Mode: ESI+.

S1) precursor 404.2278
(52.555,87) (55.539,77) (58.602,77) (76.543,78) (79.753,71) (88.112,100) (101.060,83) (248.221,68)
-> Ion formula probably C19H34NO8+. Some main peaks are unassigned, so the spectrum may be mixed. The spectrum may be mixed. RT = 409 s Collision energy 30.

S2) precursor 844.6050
(184.073,100)(C5H15NO4P+) (661.476,17) (785.475,7)
-> A weak lead: PC 38:3;O2, C46H86NO10P, [M+H]+. RT = 409 s Collision energy 30.

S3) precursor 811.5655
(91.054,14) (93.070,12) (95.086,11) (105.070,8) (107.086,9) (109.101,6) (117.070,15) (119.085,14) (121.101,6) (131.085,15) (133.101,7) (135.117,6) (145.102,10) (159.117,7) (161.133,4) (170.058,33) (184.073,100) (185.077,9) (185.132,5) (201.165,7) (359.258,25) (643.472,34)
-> Ion formula probably C45H81NO9P+. RT = 409 s Collision energy 30.

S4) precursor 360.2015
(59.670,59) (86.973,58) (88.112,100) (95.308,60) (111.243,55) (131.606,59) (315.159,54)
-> Ion formula probably C17H30NO7+. Another ion of the same compound would help confirm this. Some main peaks are unassigned, so the spectrum may be mixed. The spectrum may be mixed. RT = 409 s Collision energy 30.

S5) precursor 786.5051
(86.096,4)(C5H12N+) (146.982,4)(C2H5NaO4P+) (184.073,100) (603.435,5)(C31H65NaO7P+ (loss of C12H9NO))
-> Ion formula probably C43H74NNaO8P+. Class: Glycerophospholipids. The spectrum may be mixed. RT = 410 s Collision energy 30.

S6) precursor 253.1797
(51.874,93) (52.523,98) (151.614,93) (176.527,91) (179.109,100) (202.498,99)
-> The ion is C15H25O3+. A better scan would help confirm this. Some main peaks are unassigned, so the spectrum may be mixed. The spectrum may be mixed. RT = 410 s Collision energy 30.

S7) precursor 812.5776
(91.054,41)(C7H7+) (93.070,37)(C7H9+) (95.085,29)(C7H11+) (105.070,29)(C8H9+) (107.085,22)(C8H11+) (109.101,16)(C8H13+) (117.070,36)(C9H9+) (119.085,39)(C9H11+) (121.101,20)(C9H13+) (129.070,14)(C10H9+) (131.085,53)(C10H11+) (133.101,24)(C10H13+) (135.116,11)(C10H15+) (145.101,29)(C11H13+) (147.116,13)(C11H15+) (159.117,22)(C12H15+) (170.057,100)(C4H13NO4P+) (184.073,96)(C5H15NO4P+) (201.163,23)(C15H21+) (359.258,64)(C23H35O3+) (643.472,97) (644.476,15)
-> Ion formula probably C45H83NO9P+. The spectrum may be mixed. RT = 410 s Collision energy 30.

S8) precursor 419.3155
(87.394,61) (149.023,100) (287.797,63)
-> The ion is C26H43O4+. A better scan would help confirm this. Some main peaks are unassigned, so the spectrum may be mixed. RT = 410 s Collision energy 30.

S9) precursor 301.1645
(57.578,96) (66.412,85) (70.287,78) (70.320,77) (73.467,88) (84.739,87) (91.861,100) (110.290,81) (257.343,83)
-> Ion formula probably C15H25O6+. Another ion of the same compound would help confirm this. Some main peaks are unassigned, so the spectrum may be mixed. RT = 410 s Collision energy 30.

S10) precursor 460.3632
(71.085,5)(C5H11+) (83.086,5)(C6H11+) (88.112,7) (95.086,5)(C7H11+) (109.102,6)(C8H13+) (159.065,100)(C7H11O4+) (236.963,5) (267.264,5) (267.864,4) (350.712,5) (383.316,42) (450.880,5)
-> Ion formula probably C25H50NO6+. RT = 410 s Collision energy 30.

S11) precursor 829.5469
(184.073,100)(C5H15NO4P+)
-> Ion formula probably C47H78N2O8P+. Another ion of the same compound would help confirm this. RT = 410 s Collision energy 30.

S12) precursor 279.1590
(105.740,8) (108.544,9) (134.081,8) (149.023,100)(C8H5O3+ (loss of C8H18O))
-> The ion is C16H23O4+. Class: Benzene and substituted derivatives. A better scan would help confirm this. RT = 410 s Collision energy 30.
Ranked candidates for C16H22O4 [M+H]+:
Dibutyl phthalate, CCCCOC(=O)c1ccccc1C(=O)OCCCC (0.23)
Diisobutyl phthalate, CC(C)COC(=O)c1ccccc1C(=O)OCC(C)C (0.11)
Octyl hydrogen phthalate, CCCCCCCCOC(=O)c1ccccc1C(=O)O (0.08)
something else (0.58)

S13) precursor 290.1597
(78.462,30) (109.065,32)(C7H9O+ (loss of C6H15NO5)) (129.278,31) (152.298,32) (169.086,100)(C9H13O3+ (loss of C4H11NO3))
-> The ion is C13H24NO6+. A better scan would help confirm this. RT = 410 s Collision energy 30.

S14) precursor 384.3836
(57.054,12) (100.112,100)(C6H14N+) (109.065,16)(C7H9O+) (133.077,18) (143.071,16) (284.296,45) (384.383,28)(precursor)
-> Ion formula probably C24H50NO2+. RT = 410 s Collision energy 30.

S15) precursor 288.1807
(74.223,26) (79.294,26) (88.076,62)(C4H10NO+) (106.086,100)(C4H12NO2+ (loss of C10H14O3)) (176.607,28)
-> The ion is C14H26NO5+. A better scan would help confirm this. The spectrum may be mixed. RT = 411 s Collision energy 30.

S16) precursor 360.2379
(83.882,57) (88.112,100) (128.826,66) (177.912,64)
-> Ion formula probably C18H34NO6+. A better scan would help confirm this. Some main peaks are unassigned, so the spectrum may be mixed. RT = 411 s Collision energy 30.

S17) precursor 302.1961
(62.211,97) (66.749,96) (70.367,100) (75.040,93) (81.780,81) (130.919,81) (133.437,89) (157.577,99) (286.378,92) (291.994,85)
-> The ion is C15H28NO5+. A better scan would help confirm this. Some main peaks are unassigned, so the spectrum may be mixed. RT = 411 s Collision energy 30.

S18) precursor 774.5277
(82.874,6) (86.096,9)(C5H12N+) (121.101,6)(C9H13+) (146.981,56) (184.073,100)(C5H15NO4P+) (293.213,8) (498.332,7)(C27H49NO5P+) (569.457,12) (591.438,66) (592.451,8) (633.510,11) (645.486,9)(C36H70O7P+ (loss of C5H7NO3)) (715.429,13) (716.231,7) (774.516,13)
-> Ion formula probably C41H77NO10P+. The spectrum may be mixed. RT = 411 s Collision energy 30.

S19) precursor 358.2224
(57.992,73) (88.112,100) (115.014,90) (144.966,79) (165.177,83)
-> Ion formula probably C18H32NO6+. A better scan would help confirm this. Some main peaks are unassigned, so the spectrum may be mixed. The spectrum may be mixed. RT = 411 s Collision energy 30.

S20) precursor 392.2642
(57.070,8)(C4H9+) (65.053,6) (71.085,17)(C5H11+) (88.112,12)(C5H14N+) (92.085,6) (97.065,8)(C6H9O+) (113.060,7)(C6H9O2+) (149.023,100)(C8H5O3+) (150.026,41) (167.034,9)(C8H7O4+)
-> Ion formula probably C19H38NO7+. Another ion of the same compound would help confirm this. The spectrum may be mixed. RT = 411 s Collision energy 30.

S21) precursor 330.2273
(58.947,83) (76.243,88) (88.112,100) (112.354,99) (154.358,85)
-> The ion is C17H32NO5+. A better scan would help confirm this. Some main peaks are unassigned, so the spectrum may be mixed. The spectrum may be mixed. RT = 411 s Collision energy 30.

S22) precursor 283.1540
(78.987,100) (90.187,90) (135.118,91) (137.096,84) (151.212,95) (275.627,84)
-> Ion formula probably C15H23O5+. Another ion of the same compound would help confirm this. Some main peaks are unassigned, so the spectrum may be mixed. RT = 411 s Collision energy 30.

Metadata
Organism: Caenorhabditis elegans
Mass spectrometer: Thermo Orbitrap ID-X Tribrid
Study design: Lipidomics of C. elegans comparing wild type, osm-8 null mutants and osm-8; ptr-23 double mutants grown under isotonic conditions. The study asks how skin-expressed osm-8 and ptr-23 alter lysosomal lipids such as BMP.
Sample metadata: material: whole worms (day 1 adults); method: positive mode lipidomics, C18; medium: NGM plates with OP50, 51 mM NaCl; genotype: wild type; time: day 1 adult
Dataset: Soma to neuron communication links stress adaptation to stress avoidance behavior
